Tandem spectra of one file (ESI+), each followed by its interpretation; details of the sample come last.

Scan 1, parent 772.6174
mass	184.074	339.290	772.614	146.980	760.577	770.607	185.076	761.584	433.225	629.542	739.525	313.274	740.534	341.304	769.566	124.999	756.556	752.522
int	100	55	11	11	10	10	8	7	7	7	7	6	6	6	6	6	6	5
annotation	-	C21H39O3+	-	-	-	-	-	-	-	-	-	C19H37O3+	-	C21H41O3+	-	-	-	-
Annotation: C44H87NO7P+; most likely C44H86NO7P as [M+H]+. No structure assigned. A better scan would help confirm this. It comes off at 753 s.

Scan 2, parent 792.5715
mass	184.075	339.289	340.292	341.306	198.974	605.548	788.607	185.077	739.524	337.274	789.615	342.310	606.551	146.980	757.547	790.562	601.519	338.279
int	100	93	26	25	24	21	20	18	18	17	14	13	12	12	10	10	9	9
annotation	-	C21H39O3+	-	C21H41O3+	-	C39H73O4+	-	-	C42H76O8P+	C21H37O3+	-	-	-	-	-	-	C39H69O4+	C17H41NO3P+
Annotation: Ion formula probably C42H83NO10P+. It comes off at 756 s.

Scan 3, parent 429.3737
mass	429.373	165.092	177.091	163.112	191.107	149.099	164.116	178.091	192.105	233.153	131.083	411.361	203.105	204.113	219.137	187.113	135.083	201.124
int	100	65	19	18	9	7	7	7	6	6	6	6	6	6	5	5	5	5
annotation	C29H49O2+ precursor	C10H13O2+	C11H13O2+	C11H15O+	C12H15O2+	-	-	-	-	C15H21O2+	-	C29H47O+	C13H15O2+	-	C14H19O2+	C13H15O+	-	-
Annotation: Ion formula C29H49O2+; adduct and structure open. A better scan would help confirm this. It comes off at 757 s.

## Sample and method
Organism or sample type: Homo sapiens
MS platform: maXis
Material: lung tissue
Clinical group: cystic fibrosis
Extract: ethyl acetate:methanol:water 2:2:1
Data set: Cystic Fibrosis Human lung tissue
